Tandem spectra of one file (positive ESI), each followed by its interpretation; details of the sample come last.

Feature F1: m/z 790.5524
dominant (over 60%): 113.0601 [C6H9O2+] | major (25 to 60%): 89.0603 [C4H9O2+],105.0339 [C7H5O+] | minor (5 to 25%): 59.0500 [C3H7O+],69.0343 [C4H5O+],73.0292 [C3H5O2+],87.0447 [C4H7O2+],114.0633,133.0861,173.0598,175.0755 [C11H11O2+],227.2006 [C14H27O2+] | trace (up to 5%): 167.0704 [C9H11O3+]
ID: Best ion formula, uncertain: C38H80NO15+. RT 1281 s.
Structure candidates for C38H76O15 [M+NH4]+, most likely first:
  41% CCCCCCCCCCCC(=O)OCCOCCOCCOCCOCCOCCOCCOCCOCCOCCOCCOCCOCCO
  59% something else

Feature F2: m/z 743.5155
dominant (over 60%): 113.0601 [C6H9O2+] | major (25 to 60%): 89.0603 [C4H9O2+],105.0339 [C7H5O+] | minor (5 to 25%): 59.0500 [C3H7O+],69.0343 [C4H5O+],73.0292 [C3H5O2+],87.0447 [C4H7O2+],114.0633,133.0861,173.0598,175.0755 [C11H11O2+],227.2004 [C14H27O2+] | trace (up to 5%): 169.1010 [C13H13+]
ID: Best ion formula, uncertain: C37H75O14+. RT 1288 s.
Structure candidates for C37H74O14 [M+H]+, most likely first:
  39% CCCCCCCCCCCC(=O)OCCOCCOCCOCCOCCOCCOCCOCCOCCOCCOCCOCCOC
  61% something else

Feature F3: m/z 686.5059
dominant (over 60%): 89.0603 [C4H9O2+],113.0601 [C6H9O2+],430.3525,474.3781,624.4675 [C32H66NO10+ (loss of C2H6O2)],668.4935 [C34H70NO11+ (loss of H2O)] | major (25 to 60%): 105.0340 [C7H5O+],114.0916,236.2371 [C16H30N+],254.2477 [C16H32NO+],264.1805 [C12H26NO5+],386.3263,404.3377 [C22H46NO5+],431.3562,448.3629 [C24H50NO6+],492.3898 [C26H54NO7+ (loss of C8H18O5)],669.4968 | minor (5 to 25%): 625.4706
ID: Best ion formula, uncertain: C34H72NO12+. The call may need more than this one scan. RT 1289 s.

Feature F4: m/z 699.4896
dominant (over 60%): 113.0600 [C6H9O2+] | major (25 to 60%): 89.0603 [C4H9O2+],105.0339 [C7H5O+],227.2004 [C14H27O2+] | minor (5 to 25%): 59.0500 [C3H7O+],69.0342 [C4H5O+],73.0291 [C3H5O2+],87.0447 [C4H7O2+],103.0758 [C5H11O2+],114.0633,133.0861,173.0597,175.0755 [C11H11O2+],228.2038 | trace (up to 5%): 169.1010 [C13H13+]
ID: [M+H]+ of C35H70O13; probably CCCCCCCCCCCC(=O)OCCOCCOCCOCCOCCOCCOCCOCCOCCOCCOCCOC or a near isomer. RT 1289 s.
Structure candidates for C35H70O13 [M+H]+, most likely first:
  71% CCCCCCCCCCCC(=O)OCCOCCOCCOCCOCCOCCOCCOCCOCCOCCOCCOC
  29% something else

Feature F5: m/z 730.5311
dominant (over 60%): 89.0603 [C4H9O2+],113.0601 [C6H9O2+],254.2478 [C16H32NO+],430.3524,474.3779,712.5182 [C36H74NO12+ (loss of H2O)] | major (25 to 60%): 105.0338 [C7H5O+],114.0917,210.2214 [C14H28N+],236.2372 [C16H30N+],448.3626 [C24H50NO6+],475.3801,492.3887 [C26H54NO7+],518.4052,536.4160 [C28H58NO8+ (loss of C8H18O5)],558.3495 [C25H52NO12+ (loss of C11H24O)],668.4935 [C34H70NO11+ (loss of C2H6O2)],713.5209
ID: Best ion formula, uncertain: C36H76NO13+. The call may need more than this one scan. RT 1283 s.

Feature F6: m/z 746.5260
dominant (over 60%): 113.0600 [C6H9O2+] | major (25 to 60%): 89.0603 [C4H9O2+],105.0339 [C7H5O+] | minor (5 to 25%): 59.0499 [C3H7O+],69.0342 [C4H5O+],73.0291 [C3H5O2+],87.0446 [C4H7O2+],114.0633,133.0860,173.0597,175.0755 [C11H11O2+],227.2002 [C14H27O2+] | trace (up to 5%): 169.1011 [C13H13+]
ID: Best ion formula, uncertain: C36H76NO14+. RT 1286 s.
Structure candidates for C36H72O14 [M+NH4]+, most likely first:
  34% CCCCCCCCCCCC(=O)OCCOCCOCCOCCOCCOCCOCCOCCOCCOCCOCCOCCO
  66% something else

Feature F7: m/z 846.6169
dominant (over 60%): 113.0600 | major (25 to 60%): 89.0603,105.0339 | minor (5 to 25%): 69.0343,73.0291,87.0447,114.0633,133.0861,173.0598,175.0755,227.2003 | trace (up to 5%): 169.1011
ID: By mass alone: 89.0603 C4H9O2+, 87.0447 C4H7O2+, 73.0291 C3H5O2+. Often a marker: 89.0603 (polyethylene glycol unit); isomers are possible. Formula: undetermined. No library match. RT 1287 s.

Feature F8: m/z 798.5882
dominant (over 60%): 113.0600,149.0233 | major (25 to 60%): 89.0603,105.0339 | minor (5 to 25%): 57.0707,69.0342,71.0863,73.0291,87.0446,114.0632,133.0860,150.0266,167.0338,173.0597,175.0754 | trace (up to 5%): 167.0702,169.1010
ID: By mass alone: 89.0603 C4H9O2+, 87.0446 C4H7O2+, 73.0291 C3H5O2+, 71.0863 C5H11+, 57.0707 C4H9+. Often a marker: 89.0603 (polyethylene glycol unit); isomers are possible. Formula: undetermined. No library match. RT 1292 s.

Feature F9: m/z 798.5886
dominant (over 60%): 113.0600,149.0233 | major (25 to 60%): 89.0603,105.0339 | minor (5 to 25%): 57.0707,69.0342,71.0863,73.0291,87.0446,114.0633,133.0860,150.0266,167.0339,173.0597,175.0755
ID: By mass alone: 89.0603 C4H9O2+, 87.0446 C4H7O2+, 73.0291 C3H5O2+, 71.0863 C5H11+, 57.0707 C4H9+. Often a marker: 89.0603 (polyethylene glycol unit); isomers are possible. Formula: undetermined. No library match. RT 1280 s.

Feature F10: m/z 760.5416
dominant (over 60%): 113.0600 [C6H9O2+],227.2004 [C14H27O2+] | major (25 to 60%): 89.0603 [C4H9O2+],105.0339 [C7H5O+] | minor (5 to 25%): 59.0500 [C3H7O+],69.0342 [C4H5O+],73.0291 [C3H5O2+],87.0447 [C4H7O2+],103.0758 [C5H11O2+],114.0633,133.0860,173.0598,175.0754 [C11H11O2+],228.2038 | trace (up to 5%): 119.0858 [C9H11+],169.1009 [C13H13+]
ID: Likely formula C37H74O14 ([M+NH4]+, ion C37H78NO14+). RT 1283 s.
Structure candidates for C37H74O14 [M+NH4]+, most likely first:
  47% CCCCCCCCCCCC(=O)OCCOCCOCCOCCOCCOCCOCCOCCOCCOCCOCCOCCOC
  53% something else

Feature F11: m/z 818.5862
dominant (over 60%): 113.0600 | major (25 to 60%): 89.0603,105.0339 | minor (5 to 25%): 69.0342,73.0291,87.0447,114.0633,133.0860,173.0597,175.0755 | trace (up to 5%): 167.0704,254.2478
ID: By mass alone: 89.0603 C4H9O2+, 87.0447 C4H7O2+, 73.0291 C3H5O2+. Often a marker: 89.0603 (polyethylene glycol unit); isomers are possible. Formula: undetermined. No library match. RT 1280 s.

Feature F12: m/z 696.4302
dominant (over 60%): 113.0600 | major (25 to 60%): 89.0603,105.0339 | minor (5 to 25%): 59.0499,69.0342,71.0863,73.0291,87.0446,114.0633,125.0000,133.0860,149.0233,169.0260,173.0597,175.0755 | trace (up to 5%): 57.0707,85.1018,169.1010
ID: By mass alone: 89.0603 C4H9O2+, 87.0446 C4H7O2+, 73.0291 C3H5O2+, 71.0863 C5H11+, 59.0499 C3H7O+. Often a marker: 89.0603 (polyethylene glycol unit); isomers are possible. Formula: undetermined. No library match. RT 1289 s.

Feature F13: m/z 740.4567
dominant (over 60%): 113.0600 [C6H9O2+] | major (25 to 60%): 89.0603 [C4H9O2+],105.0339 [C7H5O+] | minor (5 to 25%): 69.0342 [C4H5O+],73.0291 [C3H5O2+],87.0446 [C4H7O2+],114.0632,125.0000 [C4H6KO2+],133.0860,173.0597,175.0755 [C11H11O2+] | trace (up to 5%): 169.1009
ID: Best ion formula, uncertain: C34H71KNO13+. Another ion of the same compound would help confirm this. RT 1288 s.

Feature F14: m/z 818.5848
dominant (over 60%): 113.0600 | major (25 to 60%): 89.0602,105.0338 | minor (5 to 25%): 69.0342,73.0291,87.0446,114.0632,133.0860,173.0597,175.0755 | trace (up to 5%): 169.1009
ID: By mass alone: 89.0602 C4H9O2+, 87.0446 C4H7O2+, 73.0291 C3H5O2+. Often a marker: 89.0602 (polyethylene glycol unit); isomers are possible. Formula: undetermined. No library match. RT 1293 s.

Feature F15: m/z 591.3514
dominant (over 60%): 89.0603 [C4H9O2+],113.0600 [C6H9O2+] | major (25 to 60%): 105.0339 [C7H5O+] | minor (5 to 25%): 59.0499 [C3H7O+],69.0342 [C4H5O+],71.0863 [C5H11+],73.0291 [C3H5O2+],87.0446 [C4H7O2+],91.0581,114.0632,125.0000 [C2H6O4P+],133.0860,169.0260 [C4H10O5P+],173.0597,175.0754 [C11H11O2+],285.0093,589.3914 | trace (up to 5%): 169.1011
ID: Best ion formula, uncertain: C26H56O12P+. RT 1279 s.
Structure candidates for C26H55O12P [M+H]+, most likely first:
  17% CCCCCCCCCCOCCOCCOCCOCCOCCOCCOCCOCCOP(=O)(O)O (in silico)
  83% something else

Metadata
Sample origin: Theonella swinhoei
Instrument: Q Exactive
Study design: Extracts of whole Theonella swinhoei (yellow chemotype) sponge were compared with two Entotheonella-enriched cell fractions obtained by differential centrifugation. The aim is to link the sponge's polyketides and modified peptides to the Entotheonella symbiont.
Strain: yellow chemotype
Data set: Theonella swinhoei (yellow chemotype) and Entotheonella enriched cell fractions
